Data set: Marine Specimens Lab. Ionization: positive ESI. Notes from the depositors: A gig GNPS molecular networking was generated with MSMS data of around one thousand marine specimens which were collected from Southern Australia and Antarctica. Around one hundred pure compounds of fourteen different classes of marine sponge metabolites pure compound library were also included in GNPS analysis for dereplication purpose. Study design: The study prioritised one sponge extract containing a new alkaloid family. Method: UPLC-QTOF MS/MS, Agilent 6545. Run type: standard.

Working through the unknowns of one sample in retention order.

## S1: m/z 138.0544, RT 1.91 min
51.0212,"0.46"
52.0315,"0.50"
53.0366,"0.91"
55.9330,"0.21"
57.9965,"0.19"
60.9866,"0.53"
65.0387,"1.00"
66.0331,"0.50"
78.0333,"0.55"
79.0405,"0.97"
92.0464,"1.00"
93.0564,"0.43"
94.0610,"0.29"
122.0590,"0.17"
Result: Ion formula C7H8NO2+; adduct and structure open.

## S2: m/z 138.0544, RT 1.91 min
50.0131,"0.44"
51.0226,"0.18" C4H3+ (loss of C3H5NO2)
52.0310,"0.30"
53.0375,"0.31" C4H5+ (loss of C3H3NO2)
55.9343,"0.57"
60.9488,"0.20"
65.0371,"0.60" C5H5+ (loss of C2H3NO2)
66.0449,"1.00"
67.0361,"0.30"
78.0354,"0.52"
79.0411,"0.53"
92.0483,"0.47" C6H6N+ (loss of CH2O2)
93.0549,"0.48"
94.0623,"0.25"
Result: Ion formula C7H8NO2+; adduct and structure open. Class: Pyridines and derivatives. This scan alone may not settle the call. Confidence 0.98.

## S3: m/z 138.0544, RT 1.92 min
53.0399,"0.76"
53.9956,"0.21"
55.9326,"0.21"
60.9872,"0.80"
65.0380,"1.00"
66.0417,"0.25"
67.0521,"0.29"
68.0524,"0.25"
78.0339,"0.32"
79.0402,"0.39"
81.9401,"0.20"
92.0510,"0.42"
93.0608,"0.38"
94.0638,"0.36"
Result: Ion formula C7H8NO2+; adduct and structure open. This scan alone may not settle the call.

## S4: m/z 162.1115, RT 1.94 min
51.0229,"0.03"
56.9675,"0.05"
57.0303,"0.07"
58.0655,"1.00" C3H8N+
59.0758,"0.10"
60.0823,"0.28"
61.0262,"0.06"
76.9344,"0.12"
94.0689,"0.04"
102.9486,"0.15"
104.9757,"0.17"
106.9448,"0.10"
Result: Ion formula C7H16NO3+; adduct and structure open. This scan alone may not settle the call. Confidence 0.98.

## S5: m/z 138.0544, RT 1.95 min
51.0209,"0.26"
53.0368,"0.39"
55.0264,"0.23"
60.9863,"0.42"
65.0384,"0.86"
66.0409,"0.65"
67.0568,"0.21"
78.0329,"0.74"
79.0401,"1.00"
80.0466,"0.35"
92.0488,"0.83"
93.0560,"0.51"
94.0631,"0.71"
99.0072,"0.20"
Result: Ion formula C7H8NO2+; adduct and structure open. This scan alone may not settle the call.

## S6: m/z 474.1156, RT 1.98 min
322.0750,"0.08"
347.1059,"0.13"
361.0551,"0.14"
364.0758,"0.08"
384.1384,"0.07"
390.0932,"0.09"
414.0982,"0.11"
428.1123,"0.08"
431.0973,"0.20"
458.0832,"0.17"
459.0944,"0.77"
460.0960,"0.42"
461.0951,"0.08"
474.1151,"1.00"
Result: Neutral losses: C2H4O2 to 414.0982.

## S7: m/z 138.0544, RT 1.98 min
51.0241,"0.35" C4H3+ (loss of C3H5NO2)
53.0388,"0.42" C4H5+ (loss of C3H3NO2)
60.9519,"0.16"
60.9861,"0.60"
65.0392,"0.91" C5H5+ (loss of C2H3NO2)
66.0205,"0.16"
66.0414,"0.35"
68.0565,"0.23"
78.0335,"0.85" C5H4N+ (loss of C2H4O2)
79.0408,"0.72"
81.0584,"0.15"
92.0522,"1.00"
93.0558,"0.20"
95.0652,"0.22"
Result: Ion formula C7H8NO2+; adduct and structure open. Class: Pyridines and derivatives. Confidence 1.00.

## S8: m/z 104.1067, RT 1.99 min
50.0155,"0.04"
51.0211,"0.16"
58.0651,"1.00" C3H8N+ (loss of C2H6O)
60.9867,"0.06"
74.9225,"0.09"
79.0531,"0.10"
87.9272,"0.04"
100.9333,"0.08"
Result: Ion formula C5H14NO+; adduct and structure open. Class: Organonitrogen compounds. This scan alone may not settle the call. Confidence 0.98.

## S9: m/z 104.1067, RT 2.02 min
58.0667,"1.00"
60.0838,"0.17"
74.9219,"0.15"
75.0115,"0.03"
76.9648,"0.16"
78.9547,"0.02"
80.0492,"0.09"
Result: Ion formula C5H14NO+; adduct and structure open. This scan alone may not settle the call. Much of the strong signal is not assigned to this ion.

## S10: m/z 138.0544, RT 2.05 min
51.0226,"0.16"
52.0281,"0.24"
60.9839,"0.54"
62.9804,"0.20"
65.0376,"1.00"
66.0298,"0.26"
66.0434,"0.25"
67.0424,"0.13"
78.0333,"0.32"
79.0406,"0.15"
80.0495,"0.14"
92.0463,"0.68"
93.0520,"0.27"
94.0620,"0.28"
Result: Ion formula C7H8NO2+; adduct and structure open. This scan alone may not settle the call.

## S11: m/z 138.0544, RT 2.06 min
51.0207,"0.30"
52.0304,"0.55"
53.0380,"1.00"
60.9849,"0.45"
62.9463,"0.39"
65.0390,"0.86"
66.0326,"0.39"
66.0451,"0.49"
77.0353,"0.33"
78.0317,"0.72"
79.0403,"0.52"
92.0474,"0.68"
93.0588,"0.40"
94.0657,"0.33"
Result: Ion formula C7H8NO2+; adduct and structure open. This scan alone may not settle the call.

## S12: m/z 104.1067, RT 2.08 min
51.0221,"0.21"
56.0469,"0.03"
58.0652,"1.00" C3H8N+ (loss of C2H6O)
58.9326,"0.04"
60.0594,"0.16"
60.0785,"0.22"
62.9807,"0.03"
74.9193,"0.16"
77.0243,"0.04"
88.9356,"0.21"
Result: Ion formula C5H14NO+; adduct and structure open. This scan alone may not settle the call. Confidence 0.98.

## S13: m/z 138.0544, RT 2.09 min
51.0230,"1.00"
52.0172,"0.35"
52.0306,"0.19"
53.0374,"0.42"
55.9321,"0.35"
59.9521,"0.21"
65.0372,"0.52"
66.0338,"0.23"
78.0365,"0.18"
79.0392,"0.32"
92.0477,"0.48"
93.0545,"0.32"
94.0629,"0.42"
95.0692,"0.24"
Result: Ion formula C7H8NO2+; adduct and structure open. This scan alone may not settle the call.

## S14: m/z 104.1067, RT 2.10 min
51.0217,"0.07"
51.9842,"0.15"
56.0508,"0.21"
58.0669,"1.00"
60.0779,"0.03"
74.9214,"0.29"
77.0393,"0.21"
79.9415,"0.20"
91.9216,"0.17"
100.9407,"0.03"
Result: Ion formula C5H14NO+; adduct and structure open. This scan alone may not settle the call. Much of the strong signal is not assigned to this ion.

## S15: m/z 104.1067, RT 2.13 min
50.0127,"0.24"
50.9870,"0.15"
51.0218,"0.23"
51.9844,"0.11"
55.0162,"0.09"
58.0654,"1.00" C3H8N+ dimethyliminium
60.0795,"0.19" C3H10N+ protonated trimethylamine
60.9874,"0.10"
67.9239,"0.10"
74.9216,"0.07"
75.0120,"0.10"
77.9922,"0.06"
88.9358,"0.09"
89.9459,"0.14"
Result: Likely Choline, C[N+](C)(C)CCO (C5H14NO, [M]+). This scan alone may not settle the call. Confidence 0.80.
Candidates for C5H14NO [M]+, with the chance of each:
Choline, C[N+](C)(C)CCO, p=0.80
other, p=0.20

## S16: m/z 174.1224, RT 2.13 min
53.0365,"0.09"
54.0178,"0.04"
58.0648,"1.00" C3H8N+
59.0740,"0.14"
68.0475,"0.07"
69.0328,"0.05" C4H5O+
71.0599,"0.36" C3H7N2+
71.0714,"0.12"
73.0656,"0.06"
86.0936,"0.05"
87.0413,"0.07"
87.0667,"0.07"
94.0652,"0.05" C6H8N+ (loss of CH8N2O2)
116.0657,"0.04"
Result: Ion formula probably C7H16N3O2+. Confidence 0.83.

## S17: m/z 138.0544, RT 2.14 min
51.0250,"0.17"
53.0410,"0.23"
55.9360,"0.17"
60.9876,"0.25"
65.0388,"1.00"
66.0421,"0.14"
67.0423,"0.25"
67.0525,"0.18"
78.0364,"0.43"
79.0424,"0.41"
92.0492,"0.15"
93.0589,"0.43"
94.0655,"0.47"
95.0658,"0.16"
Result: Ion formula C7H8NO2+; adduct and structure open. This scan alone may not settle the call. Much of the strong signal is not assigned to this ion.

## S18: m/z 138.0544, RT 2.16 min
52.0286,"0.16"
53.0371,"0.15" C4H5+ (loss of C3H3NO2)
60.9512,"0.15"
60.9863,"0.36"
65.0376,"1.00" C5H5+ (loss of C2H3NO2)
66.0317,"0.34"
66.0429,"0.14"
67.0407,"0.21"
77.0238,"0.19"
78.0320,"0.21"
79.0405,"0.72"
92.0479,"0.26" C6H6N+ (loss of CH2O2)
93.0549,"0.43"
94.0622,"0.17"
Result: Ion formula C7H8NO2+; adduct and structure open. Class: Pyridines and derivatives. This scan alone may not settle the call. Confidence 0.98.

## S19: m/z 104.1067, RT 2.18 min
51.0233,"0.15"
56.0466,"0.17"
58.0641,"1.00" C3H8N+ (loss of C2H6O)
60.0852,"0.07"
60.9832,"0.08"
74.9199,"0.24"
77.0431,"0.14"
79.9388,"0.10"
87.9266,"0.05"
91.9236,"0.06"
Result: Ion formula C5H14NO+; adduct and structure open. Class: Organonitrogen compounds. This scan alone may not settle the call. Confidence 0.98.

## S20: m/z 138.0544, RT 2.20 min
51.0224,"0.58" C4H3+ (loss of C3H5NO2)
52.0320,"0.64"
53.0392,"0.87" C4H5+ (loss of C3H3NO2)
60.9487,"0.31"
60.9846,"0.42"
65.0398,"0.26" C5H5+ (loss of C2H3NO2)
66.0423,"0.40"
67.0407,"1.00"
67.0561,"0.51"
78.0351,"0.84" C5H4N+ (loss of C2H4O2)
79.0451,"0.74"
80.0494,"0.22"
92.0492,"0.30" C6H6N+ (loss of CH2O2)
94.0634,"0.43"
Result: Ion formula C7H8NO2+; adduct and structure open. Class: Pyridines and derivatives. This scan alone may not settle the call. Confidence 0.98.

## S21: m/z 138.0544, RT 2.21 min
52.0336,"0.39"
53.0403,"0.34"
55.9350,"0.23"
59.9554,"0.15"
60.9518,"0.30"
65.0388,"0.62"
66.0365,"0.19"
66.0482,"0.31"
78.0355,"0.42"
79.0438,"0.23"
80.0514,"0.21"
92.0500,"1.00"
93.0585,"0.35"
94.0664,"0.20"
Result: Ion formula C7H8NO2+; adduct and structure open. This scan alone may not settle the call. Much of the strong signal is not assigned to this ion.

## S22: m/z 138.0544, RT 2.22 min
52.0315,"0.38"
53.0394,"0.24" C4H5+ (loss of C3H3NO2)
59.9516,"0.21"
60.9499,"0.29"
60.9868,"0.30"
65.0375,"0.56" C5H5+ (loss of C2H3NO2)
66.0463,"0.25"
77.0240,"0.24"
78.0361,"1.00"
79.0448,"0.53"
80.0493,"0.25"
92.0486,"0.64" C6H6N+ (loss of CH2O2)
93.0579,"0.28"
94.0665,"0.28" C6H8N+ (loss of CO2)
Result: Ion formula C7H8NO2+; adduct and structure open. Confidence 1.00.

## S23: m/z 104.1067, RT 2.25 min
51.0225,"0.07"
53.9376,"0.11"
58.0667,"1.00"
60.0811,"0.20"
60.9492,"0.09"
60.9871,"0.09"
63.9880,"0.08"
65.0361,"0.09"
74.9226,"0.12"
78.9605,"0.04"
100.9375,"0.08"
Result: Ion formula C5H14NO+; adduct and structure open. This scan alone may not settle the call. Much of the strong signal is not assigned to this ion.

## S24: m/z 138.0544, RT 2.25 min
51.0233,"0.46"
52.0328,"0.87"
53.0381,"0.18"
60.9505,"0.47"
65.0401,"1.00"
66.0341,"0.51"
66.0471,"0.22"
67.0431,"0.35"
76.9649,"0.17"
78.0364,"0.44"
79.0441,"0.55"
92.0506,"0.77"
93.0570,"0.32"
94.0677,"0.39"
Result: Ion formula C7H8NO2+; adduct and structure open. This scan alone may not settle the call. Much of the strong signal is not assigned to this ion.

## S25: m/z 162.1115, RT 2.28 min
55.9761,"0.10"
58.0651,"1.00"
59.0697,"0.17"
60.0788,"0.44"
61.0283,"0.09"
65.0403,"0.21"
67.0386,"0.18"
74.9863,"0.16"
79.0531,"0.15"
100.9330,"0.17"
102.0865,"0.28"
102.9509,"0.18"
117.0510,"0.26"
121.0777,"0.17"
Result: Ion formula C7H16NO3+; adduct and structure open. Much of the strong signal is not assigned to this ion.

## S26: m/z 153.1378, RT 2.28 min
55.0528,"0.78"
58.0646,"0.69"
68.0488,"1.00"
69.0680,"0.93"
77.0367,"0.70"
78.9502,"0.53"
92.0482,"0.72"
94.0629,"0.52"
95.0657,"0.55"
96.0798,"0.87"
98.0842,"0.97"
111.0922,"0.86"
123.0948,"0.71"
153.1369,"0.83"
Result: Ion formula C9H17N2+; adduct and structure open. Much of the strong signal is not assigned to this ion.

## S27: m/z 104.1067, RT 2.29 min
51.0245,"0.10"
56.0511,"0.05"
58.0639,"1.00" C3H8N+ (loss of C2H6O)
59.0676,"0.02"
59.9315,"0.03"
60.0785,"0.11"
60.9861,"0.03"
74.9188,"0.07"
78.0318,"0.06"
Result: Ion formula C5H14NO+; adduct and structure open. Class: Organonitrogen compounds. This scan alone may not settle the call. Confidence 0.98.

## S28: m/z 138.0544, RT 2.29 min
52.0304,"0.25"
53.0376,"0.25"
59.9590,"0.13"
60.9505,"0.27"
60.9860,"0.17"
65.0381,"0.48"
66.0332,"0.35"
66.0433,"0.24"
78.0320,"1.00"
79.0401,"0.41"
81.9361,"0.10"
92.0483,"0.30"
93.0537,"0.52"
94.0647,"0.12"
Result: Ion formula C7H8NO2+; adduct and structure open. This scan alone may not settle the call. Much of the strong signal is not assigned to this ion.

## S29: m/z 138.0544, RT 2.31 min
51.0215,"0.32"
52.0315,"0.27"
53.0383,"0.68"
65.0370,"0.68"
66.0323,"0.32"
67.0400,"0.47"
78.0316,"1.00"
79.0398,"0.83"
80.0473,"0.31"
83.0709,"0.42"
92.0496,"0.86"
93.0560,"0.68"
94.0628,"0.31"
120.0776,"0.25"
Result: Ion formula C7H8NO2+; adduct and structure open. This scan alone may not settle the call. Much of the strong signal is not assigned to this ion.
